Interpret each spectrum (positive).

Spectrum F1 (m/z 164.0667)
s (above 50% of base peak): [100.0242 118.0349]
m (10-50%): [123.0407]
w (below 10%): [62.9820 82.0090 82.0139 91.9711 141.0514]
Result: Probably not a sample metabolite as such: magnesium adduct ion, MgC6H10N3O+. tR 12.5 min.

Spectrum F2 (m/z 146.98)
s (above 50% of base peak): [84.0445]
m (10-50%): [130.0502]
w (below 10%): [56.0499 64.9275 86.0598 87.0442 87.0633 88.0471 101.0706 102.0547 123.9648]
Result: No annotation. tR 12.4 min.

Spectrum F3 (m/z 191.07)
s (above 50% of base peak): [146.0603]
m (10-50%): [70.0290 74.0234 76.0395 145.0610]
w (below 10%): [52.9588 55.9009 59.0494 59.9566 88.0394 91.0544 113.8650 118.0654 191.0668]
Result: Low-mass fragments fit 118.0654 C8H8N+, 70.0290 C3H4NO+. tR 12.5 min.

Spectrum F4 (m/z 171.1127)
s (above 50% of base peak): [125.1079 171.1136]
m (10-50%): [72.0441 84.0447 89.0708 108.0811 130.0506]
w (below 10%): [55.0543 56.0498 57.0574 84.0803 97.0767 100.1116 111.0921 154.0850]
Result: Low-mass fragments fit 108.0811 C7H10N+, 89.0708 C3H9N2O+, 84.0803 C5H10N+, 84.0447 C4H6NO+, 72.0441 C3H6NO+, 55.0543 C4H7+. tR 12.5 min.

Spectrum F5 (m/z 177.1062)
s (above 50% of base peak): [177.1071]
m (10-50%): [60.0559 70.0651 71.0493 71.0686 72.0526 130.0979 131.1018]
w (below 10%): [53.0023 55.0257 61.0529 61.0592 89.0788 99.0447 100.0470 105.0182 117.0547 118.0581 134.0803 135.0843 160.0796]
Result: Ion formula C6H14N3O3+; adduct and structure open. The selected precursor is its M+1 isotope peak. tR 12.5 min.

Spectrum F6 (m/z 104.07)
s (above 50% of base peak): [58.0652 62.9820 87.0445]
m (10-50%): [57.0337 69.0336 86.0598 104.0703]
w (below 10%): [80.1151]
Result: Low-mass fragments fit 87.0445 C4H7O2+, 86.0598 C4H8NO+, 58.0652 C3H8N+, 57.0337 C3H5O+. tR 12.4 min.

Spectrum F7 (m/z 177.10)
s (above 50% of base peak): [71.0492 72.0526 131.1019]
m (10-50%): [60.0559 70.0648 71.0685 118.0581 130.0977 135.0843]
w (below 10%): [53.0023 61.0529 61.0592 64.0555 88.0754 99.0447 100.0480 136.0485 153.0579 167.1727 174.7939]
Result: Low-mass fragments fit 130.0977 C5H12N3O+, 71.0492 C4H7O+, 70.0648 C4H8N+. tR 12.5 min.

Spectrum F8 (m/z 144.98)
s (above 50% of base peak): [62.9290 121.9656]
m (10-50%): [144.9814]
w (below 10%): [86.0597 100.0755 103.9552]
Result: Likely inorganic or metal-containing ion. tR 12.4 min.

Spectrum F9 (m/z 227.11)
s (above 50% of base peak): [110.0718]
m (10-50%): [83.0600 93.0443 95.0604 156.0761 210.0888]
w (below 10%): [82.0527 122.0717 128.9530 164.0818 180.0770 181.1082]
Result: Low-mass fragments fit 83.0600 C4H7N2+. tR 12.4 min.

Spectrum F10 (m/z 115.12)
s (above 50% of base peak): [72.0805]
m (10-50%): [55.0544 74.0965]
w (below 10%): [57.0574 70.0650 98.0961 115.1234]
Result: Unassigned. tR 12.4 min.

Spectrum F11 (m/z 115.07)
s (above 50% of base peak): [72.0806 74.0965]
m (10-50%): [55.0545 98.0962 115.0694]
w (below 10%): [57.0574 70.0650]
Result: Not annotated. tR 12.5 min.

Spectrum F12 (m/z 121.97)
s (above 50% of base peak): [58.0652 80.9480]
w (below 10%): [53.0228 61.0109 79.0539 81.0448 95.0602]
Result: Unknown. tR 12.4 min.

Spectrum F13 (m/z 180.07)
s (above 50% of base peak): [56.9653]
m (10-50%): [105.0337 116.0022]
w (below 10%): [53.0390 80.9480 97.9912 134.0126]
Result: Probably not a sample metabolite as such: calcium adduct ion, CaC8H14NO+. tR 12.5 min.

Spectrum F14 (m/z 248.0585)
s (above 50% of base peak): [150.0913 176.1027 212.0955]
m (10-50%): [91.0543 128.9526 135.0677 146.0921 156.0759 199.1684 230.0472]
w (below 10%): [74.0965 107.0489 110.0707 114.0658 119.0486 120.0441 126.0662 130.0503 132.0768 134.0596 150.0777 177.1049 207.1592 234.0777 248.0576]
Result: Low-mass fragments fit 150.0913 C9H12NO+, 150.0777 C6H8N5+, 134.0596 C8H8NO+, 110.0707 C5H8N3+, 107.0489 C7H7O+, 91.0543 C7H7+. tR 12.5 min.

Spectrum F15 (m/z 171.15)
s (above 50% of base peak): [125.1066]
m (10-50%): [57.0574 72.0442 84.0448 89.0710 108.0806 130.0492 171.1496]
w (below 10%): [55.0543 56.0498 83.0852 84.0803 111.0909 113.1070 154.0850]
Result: Low-mass fragments fit 89.0710 C3H9N2O+, 84.0803 C5H10N+, 84.0448 C4H6NO+, 72.0442 C3H6NO+. tR 12.5 min.

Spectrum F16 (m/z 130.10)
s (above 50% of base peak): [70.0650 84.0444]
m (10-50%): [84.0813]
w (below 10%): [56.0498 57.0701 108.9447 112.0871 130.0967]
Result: Low-mass fragments fit 57.0701 C4H9+. tR 12.5 min.

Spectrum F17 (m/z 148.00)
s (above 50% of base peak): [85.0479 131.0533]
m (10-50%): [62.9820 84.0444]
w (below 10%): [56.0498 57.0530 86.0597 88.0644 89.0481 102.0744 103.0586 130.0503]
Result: Likely inorganic or metal-containing ion. A better scan would help confirm this. tR 12.4 min.

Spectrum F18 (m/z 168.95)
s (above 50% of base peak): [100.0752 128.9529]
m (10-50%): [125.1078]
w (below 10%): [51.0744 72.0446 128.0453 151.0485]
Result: Unknown. tR 12.5 min.

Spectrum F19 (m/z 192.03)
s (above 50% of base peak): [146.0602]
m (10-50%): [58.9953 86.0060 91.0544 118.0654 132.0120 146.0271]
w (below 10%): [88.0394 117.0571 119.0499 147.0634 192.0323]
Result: Not annotated. tR 12.4 min.

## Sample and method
Source: Homo sapiens
Instrument: Q Exactive
Preparation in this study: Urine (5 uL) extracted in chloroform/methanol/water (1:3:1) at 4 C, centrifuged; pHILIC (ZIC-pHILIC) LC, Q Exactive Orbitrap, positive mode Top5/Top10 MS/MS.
Run details: clinical group: resistant hypertension patients; smoking: ExSmoker; extract: chloroform/methanol/water (1:3:1); material: urine; method: pHILIC, Q Exactive, positive mode MS/MS
Project: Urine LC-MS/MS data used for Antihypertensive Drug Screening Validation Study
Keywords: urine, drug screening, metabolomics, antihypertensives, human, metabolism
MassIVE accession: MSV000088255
